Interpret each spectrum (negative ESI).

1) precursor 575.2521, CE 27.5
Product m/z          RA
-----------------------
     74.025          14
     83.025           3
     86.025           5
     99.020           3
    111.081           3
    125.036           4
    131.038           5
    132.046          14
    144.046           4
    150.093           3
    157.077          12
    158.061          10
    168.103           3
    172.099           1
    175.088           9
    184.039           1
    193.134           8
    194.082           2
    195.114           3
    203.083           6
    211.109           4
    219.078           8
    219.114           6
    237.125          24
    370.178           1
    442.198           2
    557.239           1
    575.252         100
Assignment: Formula candidates: C29H32FN8O4- (score 0.87, explains 100%); C32H31N8O3- (score 0.13, explains 94%). Top candidate: [M-H]- of C29H33FN8O4. Under C29H32FN8O4-: fragments: 370.178 C20H24N3O4-, 237.125 C12H17N2O3-, 219.114 C12H15N2O2-, 219.078 C11H11N2O3-, 211.109 C10H15N2O3-, 203.083 C11H11N2O2-, 195.114 C10H15N2O2-, 194.082 C10H12NO3-, 175.088 C10H11N2O-, 172.099 C8H14NO3-, 157.077 C10H9N2-, 150.093 C9H12NO-, 144.046 C9H6NO-, 132.046 C8H6NO-, 125.036 C5H5N2O2-, 111.081 C7H11O-, 99.020 C3H3N2O2-, 86.025 C3H4NO2-, 83.025 C3H3N2O-, 74.025 C2H4NO2-. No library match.

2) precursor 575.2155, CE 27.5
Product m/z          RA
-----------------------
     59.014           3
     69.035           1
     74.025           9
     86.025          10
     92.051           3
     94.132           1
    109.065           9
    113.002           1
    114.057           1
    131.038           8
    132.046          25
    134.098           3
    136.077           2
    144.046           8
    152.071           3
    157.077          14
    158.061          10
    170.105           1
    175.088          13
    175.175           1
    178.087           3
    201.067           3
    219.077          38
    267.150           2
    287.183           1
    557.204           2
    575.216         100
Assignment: Ion formula probably C30H31N4O8-.
Annotated peaks: 59.014 C2H3O2-; 74.025 C2H4NO2-; 86.025 C3H4NO2-; 92.051 C6H6N-; 109.065 C7H9O-; 131.038 C8H5NO-•; 132.046 C8H6NO-; 134.098 C9H12N-; 136.077 C8H10NO-; 144.046 C9H6NO-; 152.071 C8H10NO2-; 157.077 C10H9N2-; 158.061 C10H8NO-; 175.088 C10H11N2O-; 178.087 C10H12NO2-; 201.067 C11H9N2O2-; 219.077 C11H11N2O3-; 267.150 C17H19N2O-; 557.204 C30H29N4O7-; 575.216 C30H31N4O8- (precursor)

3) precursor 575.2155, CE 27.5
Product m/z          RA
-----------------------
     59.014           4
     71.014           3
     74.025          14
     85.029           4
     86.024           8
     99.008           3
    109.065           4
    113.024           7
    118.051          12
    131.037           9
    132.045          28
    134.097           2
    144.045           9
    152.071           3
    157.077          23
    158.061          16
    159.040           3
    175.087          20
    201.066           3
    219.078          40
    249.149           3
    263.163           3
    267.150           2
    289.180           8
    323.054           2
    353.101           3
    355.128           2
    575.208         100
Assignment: Fragments with one fitting formula: 157.077 C10H9N2-, 118.051 C4H8NO3-, 85.029 C4H5O2-, 74.025 C2H4NO2-, 71.014 C3H3O2-, 59.014 C2H3O2-. Formula: undetermined. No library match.

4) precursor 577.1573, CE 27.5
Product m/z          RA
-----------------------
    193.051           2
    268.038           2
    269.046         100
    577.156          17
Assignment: Likely Rhoifolin, CC1OC(OC2C(Oc3cc(O)c4c(=O)cc(-c5ccc(O)cc5)oc4c3)OC(CO)C(O)C2O)C(O)C(O)C1O or a close isomer (C27H30O14, [M-H]-).
Annotated peaks: 269.046 C15H9O5-; 577.156 C27H29O14- (precursor)
Chance of each structure for C27H30O14 [M-H]-: Rhoifolin, CC1OC(OC2C(Oc3cc(O)c4c(=O)cc(-c5ccc(O)cc5)oc4c3)OC(CO)C(O)C2O)C(O)C(O)C1O 0.30; CC1OC(OC2C(Oc3ccc(-c4coc5cc(O)cc(O)c5c4=O)cc3)OC(CO)C(O)C2O)C(O)C(O)C1O 0.05; other 0.65

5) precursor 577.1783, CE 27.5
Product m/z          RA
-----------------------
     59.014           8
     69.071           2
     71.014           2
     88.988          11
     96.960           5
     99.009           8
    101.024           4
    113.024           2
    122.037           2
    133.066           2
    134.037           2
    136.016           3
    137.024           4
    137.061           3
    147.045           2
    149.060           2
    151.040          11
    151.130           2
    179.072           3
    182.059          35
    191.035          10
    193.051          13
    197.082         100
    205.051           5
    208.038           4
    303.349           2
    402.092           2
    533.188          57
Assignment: Precursor loses CO2 to 533.188. Formula candidates: C24H33O16- (score 0.75, explains 89%). Top candidate: [M-H]- of C24H34O16. Under C24H33O16-: fragments: 533.188 C23H33O14-, 205.051 C11H9O4-, 197.082 C10H13O4-, 193.051 C10H9O4-, 191.035 C10H7O4-, 151.040 C8H7O3-, 137.024 C7H5O3-, 99.009 C4H3O3-, 88.988 C2HO4-, 59.014 C2H3O2-. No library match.

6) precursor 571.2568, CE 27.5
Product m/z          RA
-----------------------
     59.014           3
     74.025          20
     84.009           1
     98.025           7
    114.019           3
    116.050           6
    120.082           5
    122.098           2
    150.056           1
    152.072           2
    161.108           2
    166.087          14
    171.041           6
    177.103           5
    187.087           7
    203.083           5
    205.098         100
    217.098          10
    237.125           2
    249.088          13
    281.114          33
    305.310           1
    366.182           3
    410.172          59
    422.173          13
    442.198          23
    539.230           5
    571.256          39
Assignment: Ion formula probably C32H35N4O6-.
Annotated peaks: 74.025 C2H4NO2-; 98.025 C4H4NO2-; 116.050 C8H6N-; 120.082 C8H10N-; 166.087 C9H12NO2-; 171.041 C6H7N2O4-; 177.103 C10H13N2O-; 187.087 C11H11N2O-; 203.083 C11H11N2O2-; 205.098 C11H13N2O2-; 217.098 C12H13N2O2-; 249.088 C12H13N2O4-; 281.114 C13H17N2O5-; 410.172 C22H24N3O5-; 422.173 C23H24N3O5-; 442.198 C23H28N3O6-; 539.230 C31H31N4O5-; 571.256 C32H35N4O6- (precursor)

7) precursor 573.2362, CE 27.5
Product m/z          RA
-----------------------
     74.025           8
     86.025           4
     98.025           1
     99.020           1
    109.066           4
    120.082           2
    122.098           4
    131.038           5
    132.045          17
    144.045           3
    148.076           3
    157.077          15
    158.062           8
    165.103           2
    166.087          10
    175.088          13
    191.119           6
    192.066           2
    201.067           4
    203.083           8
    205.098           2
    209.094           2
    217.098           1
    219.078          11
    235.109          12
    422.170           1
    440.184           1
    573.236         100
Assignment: Fragments with one fitting formula: 165.103 C9H13N2O-, 157.077 C10H9N2-, 122.098 C8H12N-, 120.082 C8H10N-, 109.066 C7H9O-, 99.020 C3H3N2O2-, 98.025 C4H4NO2-, 86.025 C3H4NO2-, 74.025 C2H4NO2-. Formula: undetermined. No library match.

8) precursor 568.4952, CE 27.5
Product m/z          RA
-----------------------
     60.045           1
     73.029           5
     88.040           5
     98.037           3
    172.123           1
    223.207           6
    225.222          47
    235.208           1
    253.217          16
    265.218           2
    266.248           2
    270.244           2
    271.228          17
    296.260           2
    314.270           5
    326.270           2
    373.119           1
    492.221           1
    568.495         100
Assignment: Tentatively the lipid Cer 34:1;O4 (C34H67NO5, [M-H]-).
Annotated peaks: 73.029 C3H5O2-; 88.040 C3H6NO2-; 223.207 C15H27O-; 225.222 C15H29O-; 253.217 C16H29O2-; 265.218 C17H29O2-; 270.244 C16H32NO2-; 271.228 C16H31O3-; 314.270 C18H36NO3-; 326.270 C19H36NO3-; 568.495 C34H66NO5- (precursor)

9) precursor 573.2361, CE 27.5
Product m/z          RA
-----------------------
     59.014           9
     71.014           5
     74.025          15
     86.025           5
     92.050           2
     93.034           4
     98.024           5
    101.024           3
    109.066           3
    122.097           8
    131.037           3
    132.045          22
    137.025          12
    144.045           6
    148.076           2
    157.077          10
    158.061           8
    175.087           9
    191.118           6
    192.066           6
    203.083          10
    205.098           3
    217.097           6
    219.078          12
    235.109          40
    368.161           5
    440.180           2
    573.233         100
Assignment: Fragments with one fitting formula: 157.077 C10H9N2-, 122.097 C8H12N-, 98.024 C4H4NO2-, 93.034 C6H5O-, 92.050 C6H6N-, 86.025 C3H4NO2-, 74.025 C2H4NO2-, 71.014 C3H3O2-, 59.014 C2H3O2-. Formula candidates: C32H29N8O3- (score 0.09, explains 100%). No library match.

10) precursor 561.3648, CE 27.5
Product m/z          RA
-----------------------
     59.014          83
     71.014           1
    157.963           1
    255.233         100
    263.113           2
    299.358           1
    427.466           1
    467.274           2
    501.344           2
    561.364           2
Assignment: C29H53O10-; most likely C27H50O8 as [M+CH3COO]-. No structure assigned.
Annotated peaks: 59.014 C2H3O2-; 255.233 C16H31O2-; 561.364 C29H53O10- (precursor)

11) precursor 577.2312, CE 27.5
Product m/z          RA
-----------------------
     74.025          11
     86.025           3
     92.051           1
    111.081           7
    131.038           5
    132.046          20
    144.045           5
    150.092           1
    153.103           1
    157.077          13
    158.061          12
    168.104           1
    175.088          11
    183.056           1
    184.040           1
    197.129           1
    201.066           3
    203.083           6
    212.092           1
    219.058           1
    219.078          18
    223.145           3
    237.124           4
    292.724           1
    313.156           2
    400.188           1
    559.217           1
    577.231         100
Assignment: Fragments with one fitting formula: 168.104 C9H14NO2-, 157.077 C10H9N2-, 150.092 C9H12NO-, 111.081 C7H11O-, 92.051 C6H6N-, 86.025 C3H4NO2-, 74.025 C2H4NO2-. Formula candidates: C30H33N4O8- (score 0.14, explains 96%). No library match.

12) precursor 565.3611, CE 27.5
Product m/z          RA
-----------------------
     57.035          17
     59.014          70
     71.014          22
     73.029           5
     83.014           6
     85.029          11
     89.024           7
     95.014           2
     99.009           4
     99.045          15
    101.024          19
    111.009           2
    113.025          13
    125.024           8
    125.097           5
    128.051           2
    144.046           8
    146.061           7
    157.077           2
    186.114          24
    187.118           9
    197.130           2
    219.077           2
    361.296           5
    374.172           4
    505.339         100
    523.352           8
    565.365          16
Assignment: Fragments with one fitting formula: 125.097 C8H13O-, 125.024 C6H5O3-, 113.025 C5H5O3-, 101.024 C4H5O3-, 99.045 C5H7O2-, 89.024 C3H5O3-, 85.029 C4H5O2-, 83.014 C4H3O2-, 73.029 C3H5O2-, 71.014 C3H3O2-, 59.014 C2H3O2-, 57.035 C3H5O-. Formula candidates: C29H49N4O7- (score 0.10, explains 96%). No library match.

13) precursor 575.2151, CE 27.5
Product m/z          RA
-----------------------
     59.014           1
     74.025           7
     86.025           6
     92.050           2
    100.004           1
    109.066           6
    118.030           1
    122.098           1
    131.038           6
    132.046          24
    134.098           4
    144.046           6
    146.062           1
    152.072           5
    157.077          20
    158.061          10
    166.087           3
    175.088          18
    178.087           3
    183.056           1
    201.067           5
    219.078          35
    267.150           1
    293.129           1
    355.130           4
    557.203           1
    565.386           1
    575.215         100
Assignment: Ion formula probably C30H31N4O8-.
Annotated peaks: 74.025 C2H4NO2-; 86.025 C3H4NO2-; 92.050 C6H6N-; 109.066 C7H9O-; 131.038 C8H5NO-•; 132.046 C8H6NO-; 134.098 C9H12N-; 144.046 C9H6NO-; 152.072 C8H10NO2-; 157.077 C10H9N2-; 158.061 C10H8NO-; 166.087 C9H12NO2-; 175.088 C10H11N2O-; 178.087 C10H12NO2-; 201.067 C11H9N2O2-; 219.078 C11H11N2O3-; 355.130 C19H19N2O5-; 575.215 C30H31N4O8- (precursor)

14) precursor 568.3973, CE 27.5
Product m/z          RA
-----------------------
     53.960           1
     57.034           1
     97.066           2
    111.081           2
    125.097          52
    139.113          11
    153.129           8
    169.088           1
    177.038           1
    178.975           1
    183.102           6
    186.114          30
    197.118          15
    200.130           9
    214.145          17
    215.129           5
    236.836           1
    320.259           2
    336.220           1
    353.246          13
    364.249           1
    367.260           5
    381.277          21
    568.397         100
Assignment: Fragments with one fitting formula: 153.129 C10H17O-, 139.113 C9H15O-, 125.097 C8H13O-. Formula candidates: C30H54N3O7- (score 0.27, explains 92%). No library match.

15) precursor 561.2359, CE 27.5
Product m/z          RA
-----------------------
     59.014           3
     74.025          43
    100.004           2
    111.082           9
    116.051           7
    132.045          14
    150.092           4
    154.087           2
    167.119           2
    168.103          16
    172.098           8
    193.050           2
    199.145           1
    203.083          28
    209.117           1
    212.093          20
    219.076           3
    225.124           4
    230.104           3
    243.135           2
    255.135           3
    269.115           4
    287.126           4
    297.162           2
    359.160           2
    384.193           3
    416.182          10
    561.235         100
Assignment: Fragments with one fitting formula: 172.098 C8H14NO3-, 150.092 C9H12NO-, 116.051 C8H6N-, 111.082 C7H11O-, 74.025 C2H4NO2-, 59.014 C2H3O2-. Formula candidates: C30H33N4O7- (score 0.12, explains 94%). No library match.

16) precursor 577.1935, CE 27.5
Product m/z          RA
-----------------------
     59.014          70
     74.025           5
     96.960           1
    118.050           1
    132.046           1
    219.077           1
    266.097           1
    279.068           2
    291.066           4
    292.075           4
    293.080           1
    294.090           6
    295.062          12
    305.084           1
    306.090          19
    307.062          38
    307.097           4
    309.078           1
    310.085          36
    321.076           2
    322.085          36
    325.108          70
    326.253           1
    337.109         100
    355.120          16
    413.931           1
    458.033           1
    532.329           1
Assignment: C28H33O13-; most likely C26H30O11 as [M+CH3COO]-. No structure assigned.
Annotated peaks: 59.014 C2H3O2-; 295.062 C17H11O5-; 306.090 C19H14O4-•; 307.062 C18H11O5-; 310.085 C18H14O5-•; 322.085 C19H14O5-•; 325.108 C19H17O5-; 337.109 C20H17O5-; 355.120 C20H19O6-
Chance of each structure for C26H30O11 [M+CH3COO]-: COc1cc(C2Oc3c(OC)cc(C=CC=O)cc3C2COC2OC(CO)C(O)C(O)C2O)ccc1O 0.11; other 0.89

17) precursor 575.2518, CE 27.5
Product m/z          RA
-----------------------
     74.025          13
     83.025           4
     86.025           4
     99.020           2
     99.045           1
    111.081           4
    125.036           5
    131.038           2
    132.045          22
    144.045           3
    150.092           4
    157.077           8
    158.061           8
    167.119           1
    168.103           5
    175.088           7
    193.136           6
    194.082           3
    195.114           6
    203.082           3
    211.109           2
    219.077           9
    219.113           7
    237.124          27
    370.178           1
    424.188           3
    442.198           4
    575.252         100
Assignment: Fragments with one fitting formula: 125.036 C5H5N2O2-, 111.081 C7H11O-, 99.020 C3H3N2O2-, 86.025 C3H4NO2-, 83.025 C3H3N2O-, 74.025 C2H4NO2-. Formula: undetermined. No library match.

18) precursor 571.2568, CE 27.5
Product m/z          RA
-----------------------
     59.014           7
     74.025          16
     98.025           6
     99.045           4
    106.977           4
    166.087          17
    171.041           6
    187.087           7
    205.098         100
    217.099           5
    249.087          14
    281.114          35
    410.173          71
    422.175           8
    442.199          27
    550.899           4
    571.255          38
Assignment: Ion formula probably C32H35N4O6-.
Annotated peaks: 59.014 C2H3O2-; 74.025 C2H4NO2-; 98.025 C4H4NO2-; 99.045 C5H7O2-; 166.087 C9H12NO2-; 171.041 C6H7N2O4-; 205.098 C11H13N2O2-; 217.099 C12H13N2O2-; 281.114 C13H17N2O5-; 410.173 C22H24N3O5-; 442.199 C23H28N3O6-; 571.255 C32H35N4O6- (precursor)

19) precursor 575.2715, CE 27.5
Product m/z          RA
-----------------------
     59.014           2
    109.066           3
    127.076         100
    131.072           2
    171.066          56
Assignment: Formula candidates: C27H43O13- (score 0.84, explains 100%); C28H47O8S2- (score 0.11, explains 100%). Under C27H43O13-: fragment formulas: 171.066 C8H11O4-, 127.076 C7H11O2-. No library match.

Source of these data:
Species named by the depositors: Astragalus membranaceus
Mass spectrometer: Q Exactive
Project: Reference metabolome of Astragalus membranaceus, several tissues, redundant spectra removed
